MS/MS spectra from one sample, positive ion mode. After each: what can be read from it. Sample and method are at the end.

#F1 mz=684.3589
{"data": [[64.9157, 28], [70.0654, 431, "C4H8N+"], [72.0811, 52, "C4H10N+"], [74.0604, 113, "C3H8NO+"], [84.0447, 63, "C4H6NO+"], [84.0810, 50, "C5H10N+"], [85.0286, 48, "C4H5O2+"], [86.0965, 51, "C5H12N+"], [91.8888, 87], [91.8913, 39], [97.0802, 36], [111.0837, 36], [116.0709, 160, "C5H10NO2+"], [144.0657, 42, "C6H10NO3+"], [157.0544, 37], [176.9855, 32], [212.1037, 60, "C9H14N3O3+"], [213.1237, 999, "C10H17N2O3+"], [214.1271, 89], [226.1197, 51, "C10H16N3O3+"], [230.1136, 97, "C9H16N3O4+"], [280.3383, 41], [337.1506, 64], [337.9833, 38], [373.1728, 58], [432.1690, 39], [452.8975, 38], [585.8974, 39], [588.2053, 40], [658.7393, 40]]}
Call: Ion C30H50N7O11+, likely [M+H]+ of C30H49N7O11; structure open. Elutes at 2.2 min.

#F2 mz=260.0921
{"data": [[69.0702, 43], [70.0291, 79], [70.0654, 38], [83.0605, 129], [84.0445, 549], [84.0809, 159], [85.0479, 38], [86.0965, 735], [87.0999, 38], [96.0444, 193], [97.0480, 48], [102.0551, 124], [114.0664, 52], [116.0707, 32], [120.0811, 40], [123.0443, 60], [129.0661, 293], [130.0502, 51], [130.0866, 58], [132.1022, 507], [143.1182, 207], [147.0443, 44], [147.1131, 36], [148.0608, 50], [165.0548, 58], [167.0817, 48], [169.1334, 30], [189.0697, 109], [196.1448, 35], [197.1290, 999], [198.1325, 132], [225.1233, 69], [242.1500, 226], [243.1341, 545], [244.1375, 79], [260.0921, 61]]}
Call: Fragments with one fitting formula: 143.1182 C7H15N2O+, 129.0661 C5H9N2O2+, 114.0664 C4H8N3O+, 102.0551 C4H8NO2+, 84.0445 C4H6NO+, 83.0605 C4H7N2+, 70.0291 C3H4NO+. No confident formula. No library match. Elutes at 0.6 min.

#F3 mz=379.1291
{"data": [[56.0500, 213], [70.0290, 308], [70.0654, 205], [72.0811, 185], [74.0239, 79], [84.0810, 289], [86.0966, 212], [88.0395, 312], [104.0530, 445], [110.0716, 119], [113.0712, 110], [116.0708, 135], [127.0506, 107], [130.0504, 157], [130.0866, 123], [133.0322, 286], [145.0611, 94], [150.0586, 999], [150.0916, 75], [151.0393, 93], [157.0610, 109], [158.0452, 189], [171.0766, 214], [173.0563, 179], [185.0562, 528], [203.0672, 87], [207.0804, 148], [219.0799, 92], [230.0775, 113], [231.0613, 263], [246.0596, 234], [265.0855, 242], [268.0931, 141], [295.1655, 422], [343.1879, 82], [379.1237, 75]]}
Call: Fragments with one fitting formula: 171.0766 C7H11N2O3+, 157.0610 C6H9N2O3+, 145.0611 C5H9N2O3+, 130.0866 C6H12NO2+, 130.0504 C5H8NO3+, 127.0506 C5H7N2O2+, 116.0708 C5H10NO2+, 113.0712 C5H9N2O+, 88.0395 C3H6NO2+, 86.0966 C5H12N+, 84.0810 C5H10N+, 74.0239 C2H4NO2+, 72.0811 C4H10N+, 70.0654 C4H8N+, 70.0290 C3H4NO+, 56.0500 C3H6N+. Candidate ion formulas, none certain: C13H23N4O7S+ (score 0.17, explains 94%). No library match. Elutes at 0.5 min.

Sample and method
Source: Mus musculus
MS platform: Q Exactive
Preparation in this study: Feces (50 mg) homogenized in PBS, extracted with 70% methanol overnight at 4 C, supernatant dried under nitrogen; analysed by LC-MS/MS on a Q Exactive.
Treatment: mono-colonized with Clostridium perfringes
Material: feces
Data set: Mono-Colonized GF Reporter Mice
